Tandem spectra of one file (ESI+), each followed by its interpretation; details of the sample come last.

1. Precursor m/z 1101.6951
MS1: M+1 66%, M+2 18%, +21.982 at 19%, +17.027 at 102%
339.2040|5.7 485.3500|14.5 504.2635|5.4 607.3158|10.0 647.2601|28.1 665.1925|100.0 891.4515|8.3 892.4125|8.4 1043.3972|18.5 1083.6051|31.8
Tentatively Aureobasidin A, CCC(C)C1NC(=O)C2CCCN2C(=O)C(Cc2ccccc2)N(C)C(=O)C(Cc2ccccc2)NC(=O)C(C(C)C)N(C)C(=O)C(C(C)CC)OC(=O)C(C(C)(C)O)N(C)C(=O)C(CC(C)C)NC(=O)C(C(C)C)N(C)C1=O or a related isomer (C60H92N8O11, [M+H]+). A better scan would help confirm this. Confidence 0.52. Eluted at 11.0 min. Collision energy 35.
Candidates for C60H92N8O11 [M+H]+, with the chance of each: Aureobasidin A, CCC(C)C1NC(=O)C2CCCN2C(=O)C(Cc2ccccc2)N(C)C(=O)C(Cc2ccccc2)NC(=O)C(C(C)C)N(C)C(=O)C(C(C)CC)OC(=O)C(C(C)(C)O)N(C)C(=O)C(CC(C)C)NC(=O)C(C(C)C)N(C)C1=O 52%; CCC(C)C1OC(=O)C(C(C)(C)O)N(C)C(=O)C(CC(C)C)NC(=O)C(C(C)C)N(C)C(=O)C(CC(C)C)NC(=O)C2CCCN2C(=O)C(Cc2ccccc2)N(C)C(=O)C(Cc2ccccc2)NC(=O)C(C(C)C)N(C)C1=O 7%; CCC(C)C1NC(=O)C2CCCN2C(=O)C(Cc2ccccc2)N(C)C(=O)C(Cc2ccccc2)NC(=O)C(C(C)C)N(C)C(=O)C(C(C)CC)OC(=O)C(C(O)CC)N(C)C(=O)C(CC(C)C)NC(=O)C(C(C)C)N(C)C1=O 4%; CCC(C)C1NC(=O)C2CCCN2C(=O)C(Cc2ccccc2)N(C)C(=O)C(Cc2ccccc2)NC(=O)C(C(C)C)N(C)C(=O)C(C(C)CC)OC(=O)C(C(C)CO)N(C)C(=O)C(CC(C)C)NC(=O)C(C(C)C)N(C)C1=O 3%; none of these 34%
Fragment ions: 665.1925 = C29H29N8O11+

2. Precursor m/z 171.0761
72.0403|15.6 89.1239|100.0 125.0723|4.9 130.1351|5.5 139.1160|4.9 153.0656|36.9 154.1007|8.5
Best ion formula, uncertain: C7H11N2O3+. The call may need more than this one scan. Some main peaks are unassigned, so the spectrum may be mixed. Eluted at 11.0 min. Collision energy 35.

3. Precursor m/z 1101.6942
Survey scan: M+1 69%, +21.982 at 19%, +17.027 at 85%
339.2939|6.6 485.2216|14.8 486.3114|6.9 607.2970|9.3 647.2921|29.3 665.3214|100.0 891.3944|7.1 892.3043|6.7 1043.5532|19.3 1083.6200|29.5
Tentatively Aureobasidin A, CCC(C)C1NC(=O)C2CCCN2C(=O)C(Cc2ccccc2)N(C)C(=O)C(Cc2ccccc2)NC(=O)C(C(C)C)N(C)C(=O)C(C(C)CC)OC(=O)C(C(C)(C)O)N(C)C(=O)C(CC(C)C)NC(=O)C(C(C)C)N(C)C1=O or a related isomer (C60H92N8O11, [M+H]+). A better scan would help confirm this. Confidence 0.52. Eluted at 11.1 min. Collision energy 35.
Candidates for C60H92N8O11 [M+H]+, with the chance of each: Aureobasidin A, CCC(C)C1NC(=O)C2CCCN2C(=O)C(Cc2ccccc2)N(C)C(=O)C(Cc2ccccc2)NC(=O)C(C(C)C)N(C)C(=O)C(C(C)CC)OC(=O)C(C(C)(C)O)N(C)C(=O)C(CC(C)C)NC(=O)C(C(C)C)N(C)C1=O 52%; CCC(C)C1OC(=O)C(C(C)(C)O)N(C)C(=O)C(CC(C)C)NC(=O)C(C(C)C)N(C)C(=O)C(CC(C)C)NC(=O)C2CCCN2C(=O)C(Cc2ccccc2)N(C)C(=O)C(Cc2ccccc2)NC(=O)C(C(C)C)N(C)C1=O 7%; CCC(C)C1NC(=O)C2CCCN2C(=O)C(Cc2ccccc2)N(C)C(=O)C(Cc2ccccc2)NC(=O)C(C(C)C)N(C)C(=O)C(C(C)CC)OC(=O)C(C(O)CC)N(C)C(=O)C(CC(C)C)NC(=O)C(C(C)C)N(C)C1=O 4%; CCC(C)C1NC(=O)C2CCCN2C(=O)C(Cc2ccccc2)N(C)C(=O)C(Cc2ccccc2)NC(=O)C(C(C)C)N(C)C(=O)C(C(C)CC)OC(=O)C(C(C)CO)N(C)C(=O)C(CC(C)C)NC(=O)C(C(C)C)N(C)C1=O 3%; none of these 34%

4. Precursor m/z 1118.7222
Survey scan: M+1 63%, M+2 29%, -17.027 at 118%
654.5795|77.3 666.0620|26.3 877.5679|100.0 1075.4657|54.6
Best ion formula, uncertain: C60H96N9O11+. Another ion of the same compound would help confirm this. Confidence 0.83. Eluted at 11.1 min. Collision energy 35.

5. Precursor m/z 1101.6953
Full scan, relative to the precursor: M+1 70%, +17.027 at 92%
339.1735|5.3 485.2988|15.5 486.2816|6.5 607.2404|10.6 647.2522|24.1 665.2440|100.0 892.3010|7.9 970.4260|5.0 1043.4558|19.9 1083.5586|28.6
Tentatively Aureobasidin A, CCC(C)C1NC(=O)C2CCCN2C(=O)C(Cc2ccccc2)N(C)C(=O)C(Cc2ccccc2)NC(=O)C(C(C)C)N(C)C(=O)C(C(C)CC)OC(=O)C(C(C)(C)O)N(C)C(=O)C(CC(C)C)NC(=O)C(C(C)C)N(C)C1=O or a related isomer (C60H92N8O11, [M+H]+). Confidence 0.56. Eluted at 11.1 min. Collision energy 35.
Candidates for C60H92N8O11 [M+H]+, with the chance of each: Aureobasidin A, CCC(C)C1NC(=O)C2CCCN2C(=O)C(Cc2ccccc2)N(C)C(=O)C(Cc2ccccc2)NC(=O)C(C(C)C)N(C)C(=O)C(C(C)CC)OC(=O)C(C(C)(C)O)N(C)C(=O)C(CC(C)C)NC(=O)C(C(C)C)N(C)C1=O 56%; none of these 44%
Fragment ions: 665.2440 = C33H37N4O11+

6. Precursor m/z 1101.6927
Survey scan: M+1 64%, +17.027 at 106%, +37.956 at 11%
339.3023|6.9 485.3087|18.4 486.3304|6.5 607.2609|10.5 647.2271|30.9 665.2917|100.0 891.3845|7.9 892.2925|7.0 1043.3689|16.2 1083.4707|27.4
Tentatively Aureobasidin A, CCC(C)C1NC(=O)C2CCCN2C(=O)C(Cc2ccccc2)N(C)C(=O)C(Cc2ccccc2)NC(=O)C(C(C)C)N(C)C(=O)C(C(C)CC)OC(=O)C(C(C)(C)O)N(C)C(=O)C(CC(C)C)NC(=O)C(C(C)C)N(C)C1=O or a related isomer (C60H92N8O11, [M+H]+). Confidence 0.56. Eluted at 11.2 min. Collision energy 35.
Candidates for C60H92N8O11 [M+H]+, with the chance of each: Aureobasidin A, CCC(C)C1NC(=O)C2CCCN2C(=O)C(Cc2ccccc2)N(C)C(=O)C(Cc2ccccc2)NC(=O)C(C(C)C)N(C)C(=O)C(C(C)CC)OC(=O)C(C(C)(C)O)N(C)C(=O)C(CC(C)C)NC(=O)C(C(C)C)N(C)C1=O 56%; none of these 44%

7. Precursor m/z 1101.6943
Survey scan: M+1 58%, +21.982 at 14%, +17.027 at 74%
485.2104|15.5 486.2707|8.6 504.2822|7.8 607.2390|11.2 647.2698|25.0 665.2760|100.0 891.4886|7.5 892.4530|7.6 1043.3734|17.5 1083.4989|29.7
Tentatively Aureobasidin A, CCC(C)C1NC(=O)C2CCCN2C(=O)C(Cc2ccccc2)N(C)C(=O)C(Cc2ccccc2)NC(=O)C(C(C)C)N(C)C(=O)C(C(C)CC)OC(=O)C(C(C)(C)O)N(C)C(=O)C(CC(C)C)NC(=O)C(C(C)C)N(C)C1=O or a related isomer (C60H92N8O11, [M+H]+). A better scan would help confirm this. Confidence 0.52. Eluted at 11.2 min. Collision energy 35.
Candidates for C60H92N8O11 [M+H]+, with the chance of each: Aureobasidin A, CCC(C)C1NC(=O)C2CCCN2C(=O)C(Cc2ccccc2)N(C)C(=O)C(Cc2ccccc2)NC(=O)C(C(C)C)N(C)C(=O)C(C(C)CC)OC(=O)C(C(C)(C)O)N(C)C(=O)C(CC(C)C)NC(=O)C(C(C)C)N(C)C1=O 52%; CCC(C)C1OC(=O)C(C(C)(C)O)N(C)C(=O)C(CC(C)C)NC(=O)C(C(C)C)N(C)C(=O)C(CC(C)C)NC(=O)C2CCCN2C(=O)C(Cc2ccccc2)N(C)C(=O)C(Cc2ccccc2)NC(=O)C(C(C)C)N(C)C1=O 9%; CCC(C)C1NC(=O)C2CCCN2C(=O)C(Cc2ccccc2)N(C)C(=O)C(Cc2ccccc2)NC(=O)C(C(C)C)N(C)C(=O)C(C(C)CC)OC(=O)C(C(O)CC)N(C)C(=O)C(CC(C)C)NC(=O)C(C(C)C)N(C)C1=O 5%; CCC(C)C1N=C(O)C2CCCN2C(=O)C(C(O)c2ccccc2)N(C)C(=O)C(Cc2ccccc2)N=C(O)C(C(C)C)N(C)C(=O)C(C(C)CC)OC(=O)C(C(C)C)N(C)C(=O)C(CC(C)C)N=C(O)C(C(C)C)N(C)C1=O 3%; CCC(C)C1NC(=O)C2CCCN2C(=O)C(Cc2ccccc2)N(C)C(=O)C(Cc2ccccc2)NC(=O)C(C(C)C)N(C)C(=O)C(C(C)CC)OC(=O)C(C(C)(C)O)N(C)C(=O)C(C(C)CC)NC(=O)C(C(C)C)N(C)C1=O 3%; none of these 28%

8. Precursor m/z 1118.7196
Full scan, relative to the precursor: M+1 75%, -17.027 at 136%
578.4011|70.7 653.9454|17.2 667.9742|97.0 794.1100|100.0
Best ion formula, uncertain: C60H96N9O11+. Another ion of the same compound would help confirm this. Some main peaks are unassigned, so the spectrum may be mixed. Eluted at 11.2 min. Collision energy 35.

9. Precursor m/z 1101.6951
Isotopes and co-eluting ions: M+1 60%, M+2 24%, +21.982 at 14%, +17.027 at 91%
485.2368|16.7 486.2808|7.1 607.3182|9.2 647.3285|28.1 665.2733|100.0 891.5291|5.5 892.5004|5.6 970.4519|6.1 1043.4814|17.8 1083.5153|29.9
Tentatively Aureobasidin A, CCC(C)C1NC(=O)C2CCCN2C(=O)C(Cc2ccccc2)N(C)C(=O)C(Cc2ccccc2)NC(=O)C(C(C)C)N(C)C(=O)C(C(C)CC)OC(=O)C(C(C)(C)O)N(C)C(=O)C(CC(C)C)NC(=O)C(C(C)C)N(C)C1=O or a related isomer (C60H92N8O11, [M+H]+). A better scan would help confirm this. Confidence 0.52. Eluted at 11.3 min. Collision energy 35.
Candidates for C60H92N8O11 [M+H]+, with the chance of each: Aureobasidin A, CCC(C)C1NC(=O)C2CCCN2C(=O)C(Cc2ccccc2)N(C)C(=O)C(Cc2ccccc2)NC(=O)C(C(C)C)N(C)C(=O)C(C(C)CC)OC(=O)C(C(C)(C)O)N(C)C(=O)C(CC(C)C)NC(=O)C(C(C)C)N(C)C1=O 52%; CCC(C)C1OC(=O)C(C(C)(C)O)N(C)C(=O)C(CC(C)C)NC(=O)C(C(C)C)N(C)C(=O)C(CC(C)C)NC(=O)C2CCCN2C(=O)C(Cc2ccccc2)N(C)C(=O)C(Cc2ccccc2)NC(=O)C(C(C)C)N(C)C1=O 9%; CCC(C)C1NC(=O)C2CCCN2C(=O)C(Cc2ccccc2)N(C)C(=O)C(Cc2ccccc2)NC(=O)C(C(C)C)N(C)C(=O)C(C(C)CC)OC(=O)C(C(O)CC)N(C)C(=O)C(CC(C)C)NC(=O)C(C(C)C)N(C)C1=O 5%; CCC(C)C1N=C(O)C2CCCN2C(=O)C(C(O)c2ccccc2)N(C)C(=O)C(Cc2ccccc2)N=C(O)C(C(C)C)N(C)C(=O)C(C(C)CC)OC(=O)C(C(C)C)N(C)C(=O)C(CC(C)C)N=C(O)C(C(C)C)N(C)C1=O 3%; CCC(C)C1NC(=O)C2CCCN2C(=O)C(Cc2ccccc2)N(C)C(=O)C(Cc2ccccc2)NC(=O)C(C(C)C)N(C)C(=O)C(C(C)CC)OC(=O)C(C(C)(C)O)N(C)C(=O)C(C(C)CC)NC(=O)C(C(C)C)N(C)C1=O 3%; none of these 28%
Fragment ions: 892.5004 = C48H70N5O11+

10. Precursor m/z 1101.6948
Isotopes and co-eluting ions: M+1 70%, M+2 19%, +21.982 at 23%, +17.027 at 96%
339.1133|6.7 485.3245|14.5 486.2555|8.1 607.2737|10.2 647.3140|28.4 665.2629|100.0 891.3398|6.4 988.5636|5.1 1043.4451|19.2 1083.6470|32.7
Tentatively Aureobasidin A, CCC(C)C1NC(=O)C2CCCN2C(=O)C(Cc2ccccc2)N(C)C(=O)C(Cc2ccccc2)NC(=O)C(C(C)C)N(C)C(=O)C(C(C)CC)OC(=O)C(C(C)(C)O)N(C)C(=O)C(CC(C)C)NC(=O)C(C(C)C)N(C)C1=O or a related isomer (C60H92N8O11, [M+H]+). A better scan would help confirm this. Confidence 0.52. Eluted at 11.3 min. Collision energy 35.
Candidates for C60H92N8O11 [M+H]+, with the chance of each: Aureobasidin A, CCC(C)C1NC(=O)C2CCCN2C(=O)C(Cc2ccccc2)N(C)C(=O)C(Cc2ccccc2)NC(=O)C(C(C)C)N(C)C(=O)C(C(C)CC)OC(=O)C(C(C)(C)O)N(C)C(=O)C(CC(C)C)NC(=O)C(C(C)C)N(C)C1=O 52%; CCC(C)C1OC(=O)C(C(C)(C)O)N(C)C(=O)C(CC(C)C)NC(=O)C(C(C)C)N(C)C(=O)C(CC(C)C)NC(=O)C2CCCN2C(=O)C(Cc2ccccc2)N(C)C(=O)C(Cc2ccccc2)NC(=O)C(C(C)C)N(C)C1=O 9%; CCC(C)C1NC(=O)C2CCCN2C(=O)C(Cc2ccccc2)N(C)C(=O)C(Cc2ccccc2)NC(=O)C(C(C)C)N(C)C(=O)C(C(C)CC)OC(=O)C(C(O)CC)N(C)C(=O)C(CC(C)C)NC(=O)C(C(C)C)N(C)C1=O 5%; CCC(C)C1N=C(O)C2CCCN2C(=O)C(C(O)c2ccccc2)N(C)C(=O)C(Cc2ccccc2)N=C(O)C(C(C)C)N(C)C(=O)C(C(C)CC)OC(=O)C(C(C)C)N(C)C(=O)C(CC(C)C)N=C(O)C(C(C)C)N(C)C1=O 3%; CCC(C)C1NC(=O)C2CCCN2C(=O)C(Cc2ccccc2)N(C)C(=O)C(Cc2ccccc2)NC(=O)C(C(C)C)N(C)C(=O)C(C(C)CC)OC(=O)C(C(C)(C)O)N(C)C(=O)C(C(C)CC)NC(=O)C(C(C)C)N(C)C1=O 3%; none of these 28%

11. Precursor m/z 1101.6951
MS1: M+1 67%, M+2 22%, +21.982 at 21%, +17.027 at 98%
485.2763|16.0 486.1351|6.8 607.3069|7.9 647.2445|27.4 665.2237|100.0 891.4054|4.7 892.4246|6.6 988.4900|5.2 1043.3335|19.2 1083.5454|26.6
Tentatively Aureobasidin A, CCC(C)C1NC(=O)C2CCCN2C(=O)C(Cc2ccccc2)N(C)C(=O)C(Cc2ccccc2)NC(=O)C(C(C)C)N(C)C(=O)C(C(C)CC)OC(=O)C(C(C)(C)O)N(C)C(=O)C(CC(C)C)NC(=O)C(C(C)C)N(C)C1=O or a related isomer (C60H92N8O11, [M+H]+). A better scan would help confirm this. Confidence 0.52. Eluted at 11.3 min. Collision energy 35.
Candidates for C60H92N8O11 [M+H]+, with the chance of each: Aureobasidin A, CCC(C)C1NC(=O)C2CCCN2C(=O)C(Cc2ccccc2)N(C)C(=O)C(Cc2ccccc2)NC(=O)C(C(C)C)N(C)C(=O)C(C(C)CC)OC(=O)C(C(C)(C)O)N(C)C(=O)C(CC(C)C)NC(=O)C(C(C)C)N(C)C1=O 52%; CCC(C)C1OC(=O)C(C(C)(C)O)N(C)C(=O)C(CC(C)C)NC(=O)C(C(C)C)N(C)C(=O)C(CC(C)C)NC(=O)C2CCCN2C(=O)C(Cc2ccccc2)N(C)C(=O)C(Cc2ccccc2)NC(=O)C(C(C)C)N(C)C1=O 9%; CCC(C)C1NC(=O)C2CCCN2C(=O)C(Cc2ccccc2)N(C)C(=O)C(Cc2ccccc2)NC(=O)C(C(C)C)N(C)C(=O)C(C(C)CC)OC(=O)C(C(O)CC)N(C)C(=O)C(CC(C)C)NC(=O)C(C(C)C)N(C)C1=O 4%; CCC(C)C1N=C(O)C2CCCN2C(=O)C(C(O)c2ccccc2)N(C)C(=O)C(Cc2ccccc2)N=C(O)C(C(C)C)N(C)C(=O)C(C(C)CC)OC(=O)C(C(C)C)N(C)C(=O)C(CC(C)C)N=C(O)C(C(C)C)N(C)C1=O 3%; none of these 32%
Fragment ions: 665.2237 = C31H33N6O11+

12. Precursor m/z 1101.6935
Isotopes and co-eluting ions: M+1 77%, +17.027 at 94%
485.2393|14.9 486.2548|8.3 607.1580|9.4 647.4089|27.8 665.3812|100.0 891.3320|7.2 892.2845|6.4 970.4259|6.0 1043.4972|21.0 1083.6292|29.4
Tentatively Aureobasidin A, CCC(C)C1NC(=O)C2CCCN2C(=O)C(Cc2ccccc2)N(C)C(=O)C(Cc2ccccc2)NC(=O)C(C(C)C)N(C)C(=O)C(C(C)CC)OC(=O)C(C(C)(C)O)N(C)C(=O)C(CC(C)C)NC(=O)C(C(C)C)N(C)C1=O or a related isomer (C60H92N8O11, [M+H]+). Likely class: Peptidomimetics. Confidence 0.56. Eluted at 11.4 min. Collision energy 35.
Candidates for C60H92N8O11 [M+H]+, with the chance of each: Aureobasidin A, CCC(C)C1NC(=O)C2CCCN2C(=O)C(Cc2ccccc2)N(C)C(=O)C(Cc2ccccc2)NC(=O)C(C(C)C)N(C)C(=O)C(C(C)CC)OC(=O)C(C(C)(C)O)N(C)C(=O)C(CC(C)C)NC(=O)C(C(C)C)N(C)C1=O 56%; CCC(C)C1OC(=O)C(C(C)(C)O)N(C)C(=O)C(CC(C)C)NC(=O)C(C(C)C)N(C)C(=O)C(CC(C)C)NC(=O)C2CCCN2C(=O)C(Cc2ccccc2)N(C)C(=O)C(Cc2ccccc2)NC(=O)C(C(C)C)N(C)C1=O 11%; CCC(C)C1NC(=O)C2CCCN2C(=O)C(Cc2ccccc2)N(C)C(=O)C(Cc2ccccc2)NC(=O)C(C(C)C)N(C)C(=O)C(C(C)CC)OC(=O)C(C(O)CC)N(C)C(=O)C(CC(C)C)NC(=O)C(C(C)C)N(C)C1=O 6%; CCC(C)C1N=C(O)C2CCCN2C(=O)C(C(O)c2ccccc2)N(C)C(=O)C(Cc2ccccc2)N=C(O)C(C(C)C)N(C)C(=O)C(C(C)CC)OC(=O)C(C(C)C)N(C)C(=O)C(CC(C)C)N=C(O)C(C(C)C)N(C)C1=O 4%; CCC(C)C1NC(=O)C2CCCN2C(=O)C(Cc2ccccc2)N(C)C(=O)C(Cc2ccccc2)NC(=O)C(C(C)C)N(C)C(=O)C(C(C)CC)OC(=O)C(C(C)(C)O)N(C)C(=O)C(C(C)CC)NC(=O)C(C(C)C)N(C)C1=O 3%; none of these 20%
Fragment ions: 607.1580 = C26H23N8O10+

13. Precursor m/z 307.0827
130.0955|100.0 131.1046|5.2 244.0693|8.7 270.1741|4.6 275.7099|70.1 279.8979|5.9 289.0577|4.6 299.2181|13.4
Likely multiply charged ion. Another ion of the same compound would help confirm this. Confidence 0.90. Eluted at 11.4 min. Collision energy 35.

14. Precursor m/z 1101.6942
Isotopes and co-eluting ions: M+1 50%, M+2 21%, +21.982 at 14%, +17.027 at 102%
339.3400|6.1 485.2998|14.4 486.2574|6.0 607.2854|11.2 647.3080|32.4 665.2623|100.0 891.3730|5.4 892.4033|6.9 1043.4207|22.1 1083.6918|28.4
Tentatively Aureobasidin A, CCC(C)C1NC(=O)C2CCCN2C(=O)C(Cc2ccccc2)N(C)C(=O)C(Cc2ccccc2)NC(=O)C(C(C)C)N(C)C(=O)C(C(C)CC)OC(=O)C(C(C)(C)O)N(C)C(=O)C(CC(C)C)NC(=O)C(C(C)C)N(C)C1=O or a related isomer (C60H92N8O11, [M+H]+). A better scan would help confirm this. Confidence 0.52. Eluted at 11.4 min. Collision energy 35.
Candidates for C60H92N8O11 [M+H]+, with the chance of each: Aureobasidin A, CCC(C)C1NC(=O)C2CCCN2C(=O)C(Cc2ccccc2)N(C)C(=O)C(Cc2ccccc2)NC(=O)C(C(C)C)N(C)C(=O)C(C(C)CC)OC(=O)C(C(C)(C)O)N(C)C(=O)C(CC(C)C)NC(=O)C(C(C)C)N(C)C1=O 52%; CCC(C)C1OC(=O)C(C(C)(C)O)N(C)C(=O)C(CC(C)C)NC(=O)C(C(C)C)N(C)C(=O)C(CC(C)C)NC(=O)C2CCCN2C(=O)C(Cc2ccccc2)N(C)C(=O)C(Cc2ccccc2)NC(=O)C(C(C)C)N(C)C1=O 8%; CCC(C)C1NC(=O)C2CCCN2C(=O)C(Cc2ccccc2)N(C)C(=O)C(Cc2ccccc2)NC(=O)C(C(C)C)N(C)C(=O)C(C(C)CC)OC(=O)C(C(O)CC)N(C)C(=O)C(CC(C)C)NC(=O)C(C(C)C)N(C)C1=O 4%; CCC(C)C1NC(=O)C2CCCN2C(=O)C(Cc2ccccc2)N(C)C(=O)C(Cc2ccccc2)NC(=O)C(C(C)C)N(C)C(=O)C(C(C)CC)OC(=O)C(C(C)CO)N(C)C(=O)C(CC(C)C)NC(=O)C(C(C)C)N(C)C1=O 4%; CCC(C)C1N=C(O)C2CCCN2C(=O)C(C(O)c2ccccc2)N(C)C(=O)C(Cc2ccccc2)N=C(O)C(C(C)C)N(C)C(=O)C(C(C)CC)OC(=O)C(C(C)C)N(C)C(=O)C(CC(C)C)N=C(O)C(C(C)C)N(C)C1=O 4%; none of these 28%
Fragment ions: 339.3400 = C21H43N2O+; 1083.6918 = C60H91N8O10+ loss of H2O

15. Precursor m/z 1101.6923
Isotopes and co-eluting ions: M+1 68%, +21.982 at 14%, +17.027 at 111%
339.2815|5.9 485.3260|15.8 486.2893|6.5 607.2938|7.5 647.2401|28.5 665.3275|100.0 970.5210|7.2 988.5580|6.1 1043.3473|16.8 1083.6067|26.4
Tentatively Aureobasidin A, CCC(C)C1NC(=O)C2CCCN2C(=O)C(Cc2ccccc2)N(C)C(=O)C(Cc2ccccc2)NC(=O)C(C(C)C)N(C)C(=O)C(C(C)CC)OC(=O)C(C(C)(C)O)N(C)C(=O)C(CC(C)C)NC(=O)C(C(C)C)N(C)C1=O or a related isomer (C60H92N8O11, [M+H]+). A better scan would help confirm this. Confidence 0.52. Eluted at 11.5 min. Collision energy 35.
Candidates for C60H92N8O11 [M+H]+, with the chance of each: Aureobasidin A, CCC(C)C1NC(=O)C2CCCN2C(=O)C(Cc2ccccc2)N(C)C(=O)C(Cc2ccccc2)NC(=O)C(C(C)C)N(C)C(=O)C(C(C)CC)OC(=O)C(C(C)(C)O)N(C)C(=O)C(CC(C)C)NC(=O)C(C(C)C)N(C)C1=O 52%; CCC(C)C1OC(=O)C(C(C)(C)O)N(C)C(=O)C(CC(C)C)NC(=O)C(C(C)C)N(C)C(=O)C(CC(C)C)NC(=O)C2CCCN2C(=O)C(Cc2ccccc2)N(C)C(=O)C(Cc2ccccc2)NC(=O)C(C(C)C)N(C)C1=O 8%; CCC(C)C1NC(=O)C2CCCN2C(=O)C(Cc2ccccc2)N(C)C(=O)C(Cc2ccccc2)NC(=O)C(C(C)C)N(C)C(=O)C(C(C)CC)OC(=O)C(C(O)CC)N(C)C(=O)C(CC(C)C)NC(=O)C(C(C)C)N(C)C1=O 4%; CCC(C)C1NC(=O)C2CCCN2C(=O)C(Cc2ccccc2)N(C)C(=O)C(Cc2ccccc2)NC(=O)C(C(C)C)N(C)C(=O)C(C(C)CC)OC(=O)C(C(C)CO)N(C)C(=O)C(CC(C)C)NC(=O)C(C(C)C)N(C)C1=O 4%; CCC(C)C1N=C(O)C2CCCN2C(=O)C(C(O)c2ccccc2)N(C)C(=O)C(Cc2ccccc2)N=C(O)C(C(C)C)N(C)C(=O)C(C(C)CC)OC(=O)C(C(C)C)N(C)C(=O)C(CC(C)C)N=C(O)C(C(C)C)N(C)C1=O 4%; none of these 28%

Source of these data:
Source given for the study: Brassica oleracea var. capitata
MS platform: LTQ-FT (Thermo Fisher Scientific)
This injection: cultivar: YR Tenkuu; tissue: leaf; organism: Brassica oleracea var. capitata
Project: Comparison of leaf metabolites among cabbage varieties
